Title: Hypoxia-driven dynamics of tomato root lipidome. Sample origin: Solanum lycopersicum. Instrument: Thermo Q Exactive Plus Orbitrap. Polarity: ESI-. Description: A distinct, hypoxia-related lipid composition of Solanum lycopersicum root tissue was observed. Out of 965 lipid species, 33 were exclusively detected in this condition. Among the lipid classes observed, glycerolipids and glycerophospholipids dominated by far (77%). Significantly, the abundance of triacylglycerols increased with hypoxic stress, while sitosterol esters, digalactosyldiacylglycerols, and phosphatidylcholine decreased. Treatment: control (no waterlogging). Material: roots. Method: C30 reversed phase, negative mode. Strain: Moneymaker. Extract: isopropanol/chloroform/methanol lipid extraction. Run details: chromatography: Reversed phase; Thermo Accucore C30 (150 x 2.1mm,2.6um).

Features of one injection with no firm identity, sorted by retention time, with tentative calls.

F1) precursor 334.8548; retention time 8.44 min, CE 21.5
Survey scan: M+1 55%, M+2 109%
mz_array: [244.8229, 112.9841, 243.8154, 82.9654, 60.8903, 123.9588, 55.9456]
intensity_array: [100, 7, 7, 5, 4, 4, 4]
Reads as inorganic or metal-containing ion. A better scan would help confirm this. Estimated probability 0.78.

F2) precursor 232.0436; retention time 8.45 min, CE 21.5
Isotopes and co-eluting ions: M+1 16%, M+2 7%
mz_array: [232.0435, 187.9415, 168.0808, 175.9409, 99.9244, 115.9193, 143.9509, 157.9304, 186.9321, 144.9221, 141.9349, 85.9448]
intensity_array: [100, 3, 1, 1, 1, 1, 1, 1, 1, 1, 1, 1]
Reads as inorganic or metal-containing ion. Estimated probability 0.80.

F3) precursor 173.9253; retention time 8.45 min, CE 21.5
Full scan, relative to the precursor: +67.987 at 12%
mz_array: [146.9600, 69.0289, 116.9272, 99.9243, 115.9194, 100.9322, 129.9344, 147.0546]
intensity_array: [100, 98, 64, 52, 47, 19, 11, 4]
Reads as inorganic or metal-containing ion. Estimated probability 0.80.

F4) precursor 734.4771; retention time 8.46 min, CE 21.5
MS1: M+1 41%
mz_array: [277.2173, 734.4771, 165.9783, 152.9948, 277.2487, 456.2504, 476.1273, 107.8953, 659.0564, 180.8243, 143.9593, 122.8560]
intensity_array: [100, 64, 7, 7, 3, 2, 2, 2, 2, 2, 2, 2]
assignment: ["C18H29O2-", "C41H69NO8P- (precursor)", null, null, null, null, null, null, null, null, null, null]
Ion C41H69NO8P-, likely [M-H]- of C41H70NO8P; structure open. Class: Glycerophospholipids. Estimated probability 0.80.

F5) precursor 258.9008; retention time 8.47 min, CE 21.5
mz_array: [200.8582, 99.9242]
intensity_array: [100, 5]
Reads as inorganic or metal-containing ion. A better scan would help confirm this. Estimated probability 0.78.

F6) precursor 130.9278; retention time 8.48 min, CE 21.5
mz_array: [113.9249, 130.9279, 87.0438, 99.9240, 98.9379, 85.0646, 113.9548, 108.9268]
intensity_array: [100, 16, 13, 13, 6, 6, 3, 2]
Reads as inorganic or metal-containing ion. Estimated probability 0.80. The spectrum may be mixed.

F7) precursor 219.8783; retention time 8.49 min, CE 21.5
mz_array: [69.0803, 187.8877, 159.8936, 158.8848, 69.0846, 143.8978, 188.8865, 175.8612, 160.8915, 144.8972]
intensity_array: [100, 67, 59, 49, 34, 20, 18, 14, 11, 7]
Reads as inorganic or metal-containing ion. Estimated probability 0.80.

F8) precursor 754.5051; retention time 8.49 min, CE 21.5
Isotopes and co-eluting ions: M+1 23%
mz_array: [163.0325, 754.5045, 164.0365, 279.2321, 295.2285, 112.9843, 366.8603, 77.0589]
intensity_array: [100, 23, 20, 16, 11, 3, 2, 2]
assignment: [null, "C41H73NO9P- (precursor)", null, "C18H31O2-", "C18H31O3-", null, null, null]
A weak lead: PE 36:4;O, C41H74NO9P, [M-H]-. A better scan would help confirm this. Estimated probability 0.67.

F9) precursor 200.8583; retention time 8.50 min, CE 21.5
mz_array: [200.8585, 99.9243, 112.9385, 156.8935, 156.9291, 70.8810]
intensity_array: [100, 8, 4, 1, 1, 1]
Reads as inorganic or metal-containing ion. Estimated probability 0.80.

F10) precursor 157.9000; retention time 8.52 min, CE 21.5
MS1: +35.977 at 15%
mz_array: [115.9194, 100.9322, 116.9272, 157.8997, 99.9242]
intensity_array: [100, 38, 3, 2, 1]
Reads as inorganic or metal-containing ion. Estimated probability 0.80.

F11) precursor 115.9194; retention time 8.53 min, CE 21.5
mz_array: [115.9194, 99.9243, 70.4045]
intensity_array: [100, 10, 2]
Reads as inorganic or metal-containing ion. A better scan would help confirm this. Estimated probability 0.78.

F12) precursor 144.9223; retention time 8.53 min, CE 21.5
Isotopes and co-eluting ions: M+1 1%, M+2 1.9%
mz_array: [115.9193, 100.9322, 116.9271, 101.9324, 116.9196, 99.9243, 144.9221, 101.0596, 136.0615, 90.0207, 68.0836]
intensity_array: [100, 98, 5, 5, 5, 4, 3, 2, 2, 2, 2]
Reads as inorganic or metal-containing ion. Estimated probability 0.80.

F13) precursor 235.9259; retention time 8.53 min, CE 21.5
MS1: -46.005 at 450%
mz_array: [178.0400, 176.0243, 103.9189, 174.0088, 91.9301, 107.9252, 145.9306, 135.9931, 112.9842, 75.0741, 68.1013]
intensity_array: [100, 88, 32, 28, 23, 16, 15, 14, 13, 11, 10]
Reads as inorganic or metal-containing ion. A better scan would help confirm this. Estimated probability 0.78.

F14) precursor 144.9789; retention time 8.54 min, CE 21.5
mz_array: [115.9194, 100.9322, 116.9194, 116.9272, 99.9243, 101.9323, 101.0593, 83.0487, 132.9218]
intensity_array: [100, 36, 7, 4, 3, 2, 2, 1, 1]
Reads as inorganic or metal-containing ion. Estimated probability 0.80. The spectrum may be mixed.

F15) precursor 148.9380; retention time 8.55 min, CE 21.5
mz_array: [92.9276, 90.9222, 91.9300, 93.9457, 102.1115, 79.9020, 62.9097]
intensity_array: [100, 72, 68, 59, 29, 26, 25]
Reads as inorganic or metal-containing ion. Estimated probability 0.80. The spectrum may be mixed.

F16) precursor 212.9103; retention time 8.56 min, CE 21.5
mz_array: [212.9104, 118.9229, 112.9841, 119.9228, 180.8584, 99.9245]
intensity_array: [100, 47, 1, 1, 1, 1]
Reads as inorganic or metal-containing ion. Estimated probability 0.80.

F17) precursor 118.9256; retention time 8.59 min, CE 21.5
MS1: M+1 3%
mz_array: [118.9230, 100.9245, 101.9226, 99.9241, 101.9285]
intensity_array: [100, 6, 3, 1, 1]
Reads as inorganic or metal-containing ion. Estimated probability 0.80.

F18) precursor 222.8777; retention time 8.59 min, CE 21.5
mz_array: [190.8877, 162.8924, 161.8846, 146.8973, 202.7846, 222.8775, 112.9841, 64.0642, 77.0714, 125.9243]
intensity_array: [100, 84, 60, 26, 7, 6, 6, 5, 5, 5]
Reads as inorganic or metal-containing ion. Estimated probability 0.80.

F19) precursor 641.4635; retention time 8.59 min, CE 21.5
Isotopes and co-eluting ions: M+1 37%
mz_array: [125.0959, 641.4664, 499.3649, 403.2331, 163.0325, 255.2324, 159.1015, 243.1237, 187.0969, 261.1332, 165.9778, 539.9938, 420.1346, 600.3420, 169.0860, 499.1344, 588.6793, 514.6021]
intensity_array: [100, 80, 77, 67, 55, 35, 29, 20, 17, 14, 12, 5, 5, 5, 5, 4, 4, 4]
assignment: [null, "C36H65O9- (precursor)", "C28H51O7-", "C20H35O8-", null, "C16H31O2-", null, "C12H19O5-", "C9H15O4-", null, null, null, null, null, "C9H13O3-", null, null, null]
Ion formula C36H65O9-; adduct and structure open. Class: Fatty Acyls. Estimated probability 0.98.

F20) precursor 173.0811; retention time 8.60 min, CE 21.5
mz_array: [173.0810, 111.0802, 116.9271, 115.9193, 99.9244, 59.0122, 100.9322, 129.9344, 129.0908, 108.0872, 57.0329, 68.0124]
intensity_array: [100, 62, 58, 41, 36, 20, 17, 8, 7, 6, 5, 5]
Reads as inorganic or metal-containing ion. Estimated probability 0.80.

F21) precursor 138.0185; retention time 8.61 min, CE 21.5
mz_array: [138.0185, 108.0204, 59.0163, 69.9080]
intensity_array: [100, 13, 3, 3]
Reads as inorganic or metal-containing ion. A better scan would help confirm this. Estimated probability 0.78.

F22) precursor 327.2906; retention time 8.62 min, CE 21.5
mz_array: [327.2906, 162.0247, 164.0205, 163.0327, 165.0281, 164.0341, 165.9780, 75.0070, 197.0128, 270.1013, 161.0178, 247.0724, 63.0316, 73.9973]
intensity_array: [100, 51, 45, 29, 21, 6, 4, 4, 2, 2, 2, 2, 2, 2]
Ion formula C20H39O3-; adduct and structure open. A better scan would help confirm this. The spectrum may be mixed.

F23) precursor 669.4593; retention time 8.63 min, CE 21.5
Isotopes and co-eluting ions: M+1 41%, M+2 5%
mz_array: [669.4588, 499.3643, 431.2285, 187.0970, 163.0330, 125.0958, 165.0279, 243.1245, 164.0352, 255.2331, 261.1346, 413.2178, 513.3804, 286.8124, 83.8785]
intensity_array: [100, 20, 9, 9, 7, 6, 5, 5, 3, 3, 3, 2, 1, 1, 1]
assignment: ["C37H65O10- (precursor)", "C28H51O7-", "C21H35O9-", "C9H15O4-", null, null, null, "C12H19O5-", null, "C16H31O2-", "C12H21O6-", "C21H33O8-", "C29H53O7-", null, null]
Ion formula probably C37H65O10-.

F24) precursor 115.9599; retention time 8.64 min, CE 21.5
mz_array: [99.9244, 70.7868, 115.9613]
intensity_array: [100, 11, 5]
Reads as inorganic or metal-containing ion. A better scan would help confirm this. Estimated probability 0.78. The spectrum may be mixed.

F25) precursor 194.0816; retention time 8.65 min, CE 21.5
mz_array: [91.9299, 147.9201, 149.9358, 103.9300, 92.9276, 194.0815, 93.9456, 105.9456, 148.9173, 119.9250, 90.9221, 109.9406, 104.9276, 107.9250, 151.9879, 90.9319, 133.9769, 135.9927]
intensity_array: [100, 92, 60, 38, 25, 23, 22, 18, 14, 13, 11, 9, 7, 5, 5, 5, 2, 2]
Reads as inorganic or metal-containing ion. Estimated probability 0.80. The spectrum may be mixed.
